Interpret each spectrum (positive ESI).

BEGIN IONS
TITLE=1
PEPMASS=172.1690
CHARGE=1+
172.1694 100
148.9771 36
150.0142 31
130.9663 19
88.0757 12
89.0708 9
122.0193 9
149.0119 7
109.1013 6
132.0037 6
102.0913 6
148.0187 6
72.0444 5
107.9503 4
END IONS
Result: Likely formula C10H21NO ([M+H]+, ion C10H22NO+). Elutes at 349 s.

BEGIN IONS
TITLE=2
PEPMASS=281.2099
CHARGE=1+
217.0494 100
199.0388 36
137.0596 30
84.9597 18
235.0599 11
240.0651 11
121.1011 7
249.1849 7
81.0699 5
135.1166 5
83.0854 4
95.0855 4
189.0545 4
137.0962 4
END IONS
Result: Ion formula probably C17H29O3+. Another ion of the same compound would help confirm this. Some main peaks are unassigned, so the spectrum may be mixed. Elutes at 350 s.

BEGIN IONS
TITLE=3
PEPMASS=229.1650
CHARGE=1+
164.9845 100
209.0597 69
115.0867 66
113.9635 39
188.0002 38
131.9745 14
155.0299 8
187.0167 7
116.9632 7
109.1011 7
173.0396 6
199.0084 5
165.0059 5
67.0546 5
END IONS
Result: Composition C10H21N4O2+; not identified further. This scan alone may not settle the call. Some main peaks are unassigned, so the spectrum may be mixed. Elutes at 353 s.

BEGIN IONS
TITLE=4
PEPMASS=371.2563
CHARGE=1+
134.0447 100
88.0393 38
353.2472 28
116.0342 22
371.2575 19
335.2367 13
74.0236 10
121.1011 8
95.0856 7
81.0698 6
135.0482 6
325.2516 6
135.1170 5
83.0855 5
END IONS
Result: Ion formula probably C24H35O3+. Some main peaks are unassigned, so the spectrum may be mixed. Elutes at 355 s.

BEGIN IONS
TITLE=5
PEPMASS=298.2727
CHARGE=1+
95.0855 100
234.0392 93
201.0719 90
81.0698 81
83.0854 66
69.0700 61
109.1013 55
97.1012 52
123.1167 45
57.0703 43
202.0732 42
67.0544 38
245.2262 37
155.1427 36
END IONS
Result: Likely formula C18H32O2 ([M+NH4]+, ion C18H36NO2+). Elutes at 358 s.
Annotated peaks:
  m/z 57.0703 C4H9+
  m/z 67.0544 C5H7+
  m/z 69.0700 C5H9+
  m/z 81.0698 C6H9+
  m/z 83.0854 C6H11+
  m/z 95.0855 C7H11+
  m/z 97.1012 C7H13+
  m/z 109.1013 C8H13+
  m/z 123.1167 C9H15+
  m/z 155.1427 C10H19O+
  m/z 245.2262 C18H29+ loss of 2 H2O + NH3

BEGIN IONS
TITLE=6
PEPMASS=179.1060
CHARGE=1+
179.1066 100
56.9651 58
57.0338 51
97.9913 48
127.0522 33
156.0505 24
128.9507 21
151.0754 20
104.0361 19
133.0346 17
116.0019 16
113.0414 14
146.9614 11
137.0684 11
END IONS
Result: Ion formula probably C11H15O2+. This spectrum alone may not be enough to confirm it. Some main peaks are unassigned, so the spectrum may be mixed. Elutes at 362 s.

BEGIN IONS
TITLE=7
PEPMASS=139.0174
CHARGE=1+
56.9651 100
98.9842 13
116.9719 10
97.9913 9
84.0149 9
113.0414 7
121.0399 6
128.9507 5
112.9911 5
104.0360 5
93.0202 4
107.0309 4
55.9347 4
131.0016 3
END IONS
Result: Probably not a sample metabolite as such: calcium adduct ion, CaC4H7N2O+. Elutes at 362 s.

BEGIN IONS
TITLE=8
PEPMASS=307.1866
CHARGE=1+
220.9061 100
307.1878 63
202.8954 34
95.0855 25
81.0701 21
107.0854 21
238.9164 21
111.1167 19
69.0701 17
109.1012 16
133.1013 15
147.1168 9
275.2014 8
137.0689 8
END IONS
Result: Composition C16H28NaO4+; not identified further. Another ion of the same compound would help confirm this. Elutes at 363 s.

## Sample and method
Source: Gorilla gorilla
MS platform: Q Exactive
Run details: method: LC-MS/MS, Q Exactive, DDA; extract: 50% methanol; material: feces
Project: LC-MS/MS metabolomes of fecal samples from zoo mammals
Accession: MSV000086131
